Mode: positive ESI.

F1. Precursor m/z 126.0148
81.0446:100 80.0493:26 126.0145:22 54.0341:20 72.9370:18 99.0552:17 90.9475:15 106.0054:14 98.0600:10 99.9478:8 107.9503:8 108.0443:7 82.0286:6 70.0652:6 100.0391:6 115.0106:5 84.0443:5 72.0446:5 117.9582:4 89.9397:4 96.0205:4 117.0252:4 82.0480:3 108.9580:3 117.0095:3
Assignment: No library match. No confident formula. Fragments with one fitting formula: 54.0341 C3H4N+. tR 2.6 min.

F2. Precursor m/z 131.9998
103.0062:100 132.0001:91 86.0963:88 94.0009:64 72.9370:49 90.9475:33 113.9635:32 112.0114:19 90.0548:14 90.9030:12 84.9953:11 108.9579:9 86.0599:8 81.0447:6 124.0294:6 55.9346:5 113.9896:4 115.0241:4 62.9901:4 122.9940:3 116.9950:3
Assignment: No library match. No confident formula. tR 2.6 min.

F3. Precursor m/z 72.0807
55.0545:100[C4H7+ (NH3 lost)] 72.0807:68[precursor] 57.0575:30 56.0497:5[C3H6N+ (CH4 lost)] 53.0389:4
Assignment: The ion is C4H10N+. tR 2.6 min.

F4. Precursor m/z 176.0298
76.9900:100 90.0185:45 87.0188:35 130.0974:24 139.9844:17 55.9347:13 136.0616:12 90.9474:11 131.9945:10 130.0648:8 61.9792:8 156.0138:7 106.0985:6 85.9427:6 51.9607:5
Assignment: Tentative composition C4H6N3O5+. This scan alone may not settle the call. tR 2.6 min.

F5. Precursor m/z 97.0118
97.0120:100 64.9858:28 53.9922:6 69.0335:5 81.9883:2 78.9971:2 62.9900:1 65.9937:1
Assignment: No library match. No confident formula. Neutral losses: CH4O to 64.9858. tR 2.5 min.

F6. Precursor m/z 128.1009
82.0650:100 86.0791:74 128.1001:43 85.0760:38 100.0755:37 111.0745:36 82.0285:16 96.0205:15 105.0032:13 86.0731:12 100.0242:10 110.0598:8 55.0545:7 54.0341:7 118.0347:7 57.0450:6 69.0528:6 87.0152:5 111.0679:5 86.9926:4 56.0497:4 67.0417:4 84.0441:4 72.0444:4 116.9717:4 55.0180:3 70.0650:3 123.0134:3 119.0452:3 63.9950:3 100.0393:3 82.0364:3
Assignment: The ion is C5H11N4+. What was isolated is the M+1 isotope of that ion. tR 2.6 min.

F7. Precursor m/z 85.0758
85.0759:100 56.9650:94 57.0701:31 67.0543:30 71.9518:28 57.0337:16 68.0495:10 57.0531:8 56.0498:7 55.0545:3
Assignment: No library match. No confident formula. Neutral losses: NH3 to 68.0495. Fragments with one fitting formula: 68.0495 C4H6N+, 57.0701 C4H9+, 56.0498 C3H6N+. tR 2.5 min.

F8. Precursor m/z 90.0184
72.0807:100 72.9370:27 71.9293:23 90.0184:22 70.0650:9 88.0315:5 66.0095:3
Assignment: Tentative composition C2H4NO3+. Much of the strong signal is not assigned to this ion. tR 2.6 min.

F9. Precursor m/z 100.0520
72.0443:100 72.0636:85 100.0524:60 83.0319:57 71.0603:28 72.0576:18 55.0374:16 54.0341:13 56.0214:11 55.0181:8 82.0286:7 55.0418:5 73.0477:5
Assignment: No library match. No confident formula. Neutral losses: CO to 72.0576. Fragments with one fitting formula: 72.0443 C3H6NO+, 55.0181 C3H3O+, 54.0341 C3H4N+. tR 2.6 min.

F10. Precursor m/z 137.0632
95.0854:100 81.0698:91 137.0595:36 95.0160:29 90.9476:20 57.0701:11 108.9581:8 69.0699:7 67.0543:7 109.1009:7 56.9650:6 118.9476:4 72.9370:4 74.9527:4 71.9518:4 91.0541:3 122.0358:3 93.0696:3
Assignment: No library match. No confident formula. Neutral losses: C3H6 to 95.0160. Fragments with one fitting formula: 57.0701 C4H9+. tR 2.6 min.

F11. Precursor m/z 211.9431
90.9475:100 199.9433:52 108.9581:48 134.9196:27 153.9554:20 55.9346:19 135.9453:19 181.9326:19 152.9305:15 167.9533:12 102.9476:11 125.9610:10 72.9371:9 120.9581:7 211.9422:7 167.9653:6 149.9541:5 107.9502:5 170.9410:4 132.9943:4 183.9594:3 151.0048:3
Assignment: Reads as inorganic or metal-containing ion. tR 2.6 min.

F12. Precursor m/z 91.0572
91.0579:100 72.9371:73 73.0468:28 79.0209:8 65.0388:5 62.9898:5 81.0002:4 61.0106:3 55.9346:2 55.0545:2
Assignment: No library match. No confident formula. Neutral losses: H2O to 73.0468. tR 2.5 min.

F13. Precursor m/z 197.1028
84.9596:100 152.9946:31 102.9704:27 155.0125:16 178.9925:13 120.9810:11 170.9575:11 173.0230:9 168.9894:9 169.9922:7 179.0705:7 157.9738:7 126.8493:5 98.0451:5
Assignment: Tentative composition C8H13N4O2+. This scan alone may not settle the call. Much of the strong signal is not assigned to this ion. tR 2.6 min.

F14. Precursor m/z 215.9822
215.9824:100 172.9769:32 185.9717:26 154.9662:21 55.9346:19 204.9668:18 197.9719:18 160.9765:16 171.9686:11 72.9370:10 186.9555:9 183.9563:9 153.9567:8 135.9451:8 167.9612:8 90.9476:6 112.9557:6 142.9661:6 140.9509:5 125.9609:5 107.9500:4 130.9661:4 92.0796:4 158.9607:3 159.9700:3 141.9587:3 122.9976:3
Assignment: Reads as inorganic or metal-containing ion. tR 2.6 min.

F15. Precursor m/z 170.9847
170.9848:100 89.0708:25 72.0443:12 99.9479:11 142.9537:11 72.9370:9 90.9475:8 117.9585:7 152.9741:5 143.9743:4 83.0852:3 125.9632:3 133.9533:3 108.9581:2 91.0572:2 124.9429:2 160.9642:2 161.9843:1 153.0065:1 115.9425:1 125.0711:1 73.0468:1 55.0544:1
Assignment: Reads as inorganic or metal-containing ion. tR 2.6 min.

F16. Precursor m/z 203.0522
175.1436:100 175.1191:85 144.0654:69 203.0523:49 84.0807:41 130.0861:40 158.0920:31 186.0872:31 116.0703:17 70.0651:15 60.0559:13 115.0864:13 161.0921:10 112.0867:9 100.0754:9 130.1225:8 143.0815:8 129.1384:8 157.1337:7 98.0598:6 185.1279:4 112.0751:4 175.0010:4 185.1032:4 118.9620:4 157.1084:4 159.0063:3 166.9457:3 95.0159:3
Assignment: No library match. No confident formula. Fragments with one fitting formula: 98.0598 C5H8NO+. tR 2.6 min.

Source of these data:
Organism: Homo sapiens
Method: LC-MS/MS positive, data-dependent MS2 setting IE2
Material: plasma
Title: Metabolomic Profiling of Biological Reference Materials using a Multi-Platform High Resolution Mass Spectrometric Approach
